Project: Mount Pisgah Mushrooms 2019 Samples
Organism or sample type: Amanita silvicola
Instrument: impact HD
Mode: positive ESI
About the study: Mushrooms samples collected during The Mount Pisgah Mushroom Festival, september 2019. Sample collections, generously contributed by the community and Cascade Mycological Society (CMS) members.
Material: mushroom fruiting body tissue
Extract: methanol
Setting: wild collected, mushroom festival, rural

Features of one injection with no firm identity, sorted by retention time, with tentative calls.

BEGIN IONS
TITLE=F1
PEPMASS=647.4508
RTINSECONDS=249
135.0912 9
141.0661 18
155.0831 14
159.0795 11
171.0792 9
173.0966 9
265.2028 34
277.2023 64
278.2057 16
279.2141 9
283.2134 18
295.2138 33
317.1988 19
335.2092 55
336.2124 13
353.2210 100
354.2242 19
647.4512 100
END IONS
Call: Fragments with one fitting formula: 141.0661 C6H9N2O2+, 135.0912 C8H11N2+.

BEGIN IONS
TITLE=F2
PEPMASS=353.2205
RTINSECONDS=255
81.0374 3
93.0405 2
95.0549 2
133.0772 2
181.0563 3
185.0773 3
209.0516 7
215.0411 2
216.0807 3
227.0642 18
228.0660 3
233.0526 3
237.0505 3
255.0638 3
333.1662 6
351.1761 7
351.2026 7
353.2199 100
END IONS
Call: Tentative composition C20H30N2NaO2+. This scan alone may not settle the call.

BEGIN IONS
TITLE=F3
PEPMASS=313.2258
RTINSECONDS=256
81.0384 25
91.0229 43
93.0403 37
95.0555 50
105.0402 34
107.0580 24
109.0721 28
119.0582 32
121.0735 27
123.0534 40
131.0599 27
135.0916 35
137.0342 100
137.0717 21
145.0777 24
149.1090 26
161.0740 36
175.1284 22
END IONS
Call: Fragments with one fitting formula: 135.0916 C8H11N2+, 131.0599 C8H7N2+.

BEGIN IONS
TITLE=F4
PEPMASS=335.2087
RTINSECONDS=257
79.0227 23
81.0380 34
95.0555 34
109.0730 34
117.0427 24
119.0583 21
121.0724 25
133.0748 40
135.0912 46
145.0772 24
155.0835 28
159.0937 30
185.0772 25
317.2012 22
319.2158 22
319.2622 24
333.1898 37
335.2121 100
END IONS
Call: Fragments with one fitting formula: 135.0912 C8H11N2+.

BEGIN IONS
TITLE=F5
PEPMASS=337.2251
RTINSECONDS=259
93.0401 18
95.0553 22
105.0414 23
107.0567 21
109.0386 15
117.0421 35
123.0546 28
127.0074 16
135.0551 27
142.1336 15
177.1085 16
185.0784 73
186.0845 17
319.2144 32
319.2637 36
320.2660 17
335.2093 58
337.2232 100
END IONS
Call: Mass differences fit H2O to 319.2144. Fragments with one fitting formula: 142.1336 C7H16N3+.

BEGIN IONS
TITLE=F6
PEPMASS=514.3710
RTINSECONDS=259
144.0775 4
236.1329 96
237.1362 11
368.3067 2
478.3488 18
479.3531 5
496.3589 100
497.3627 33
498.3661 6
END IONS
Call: Mass differences fit H2O to 496.3589, 2 H2O to 478.3488.

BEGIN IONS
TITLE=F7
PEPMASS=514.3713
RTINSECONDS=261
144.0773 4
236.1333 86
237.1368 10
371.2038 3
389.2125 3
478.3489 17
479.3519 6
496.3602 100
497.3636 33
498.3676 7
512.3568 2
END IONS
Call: Mass differences fit H2O to 496.3602, 2 H2O to 478.3489.

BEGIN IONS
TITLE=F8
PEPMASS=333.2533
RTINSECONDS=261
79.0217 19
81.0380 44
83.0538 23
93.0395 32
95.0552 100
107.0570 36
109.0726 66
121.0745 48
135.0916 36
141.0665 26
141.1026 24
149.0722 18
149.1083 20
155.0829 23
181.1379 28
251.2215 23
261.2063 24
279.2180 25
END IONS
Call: Fragments with one fitting formula: 141.1026 C7H13N2O+, 135.0916 C8H11N2+.

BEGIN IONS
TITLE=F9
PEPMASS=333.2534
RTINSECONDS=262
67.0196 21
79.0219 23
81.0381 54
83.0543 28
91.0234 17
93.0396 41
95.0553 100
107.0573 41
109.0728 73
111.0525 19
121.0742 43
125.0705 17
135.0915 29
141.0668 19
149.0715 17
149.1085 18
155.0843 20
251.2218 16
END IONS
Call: Fragments with one fitting formula: 135.0915 C8H11N2+.

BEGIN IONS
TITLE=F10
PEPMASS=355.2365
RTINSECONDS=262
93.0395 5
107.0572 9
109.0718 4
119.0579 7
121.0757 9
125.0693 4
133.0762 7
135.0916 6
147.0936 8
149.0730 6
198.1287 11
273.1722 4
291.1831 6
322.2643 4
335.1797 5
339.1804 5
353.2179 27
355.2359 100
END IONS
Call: Fragments with one fitting formula: 135.0916 C8H11N2+, 133.0762 C8H9N2+, 121.0757 C7H9N2+.

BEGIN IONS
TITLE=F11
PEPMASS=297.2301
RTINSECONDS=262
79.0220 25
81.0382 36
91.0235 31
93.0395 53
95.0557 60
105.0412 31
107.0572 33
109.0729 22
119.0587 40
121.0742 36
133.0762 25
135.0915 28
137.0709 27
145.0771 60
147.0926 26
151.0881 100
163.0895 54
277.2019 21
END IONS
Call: Fragments with one fitting formula: 135.0915 C8H11N2+, 133.0762 C8H9N2+.

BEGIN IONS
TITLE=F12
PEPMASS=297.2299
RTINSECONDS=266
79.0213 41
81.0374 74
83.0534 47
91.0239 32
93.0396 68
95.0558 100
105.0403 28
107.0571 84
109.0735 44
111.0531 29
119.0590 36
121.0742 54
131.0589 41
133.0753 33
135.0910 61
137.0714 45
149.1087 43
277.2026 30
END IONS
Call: Fragments with one fitting formula: 137.0714 C7H9N2O+, 135.0910 C8H11N2+, 133.0753 C8H9N2+.

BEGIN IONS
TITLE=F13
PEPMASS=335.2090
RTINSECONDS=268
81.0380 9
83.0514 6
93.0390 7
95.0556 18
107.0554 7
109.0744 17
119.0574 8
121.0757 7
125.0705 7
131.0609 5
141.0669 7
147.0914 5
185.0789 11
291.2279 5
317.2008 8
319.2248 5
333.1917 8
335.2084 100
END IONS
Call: Fragments with one fitting formula: 147.0914 C9H11N2+, 131.0609 C8H7N2+, 121.0757 C7H9N2+.

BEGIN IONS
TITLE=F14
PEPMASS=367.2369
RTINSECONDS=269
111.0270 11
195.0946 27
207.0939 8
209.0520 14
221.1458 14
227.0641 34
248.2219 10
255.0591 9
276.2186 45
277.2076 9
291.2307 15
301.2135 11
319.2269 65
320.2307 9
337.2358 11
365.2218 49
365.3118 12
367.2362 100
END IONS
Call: No confident match or formula.

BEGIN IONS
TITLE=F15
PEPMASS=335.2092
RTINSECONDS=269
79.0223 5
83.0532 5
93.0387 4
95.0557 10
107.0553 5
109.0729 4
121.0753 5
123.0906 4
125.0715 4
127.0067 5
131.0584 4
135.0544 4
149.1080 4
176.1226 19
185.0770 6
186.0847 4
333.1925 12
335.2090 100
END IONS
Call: Fragments with one fitting formula: 125.0715 C6H9N2O+, 121.0753 C7H9N2+.
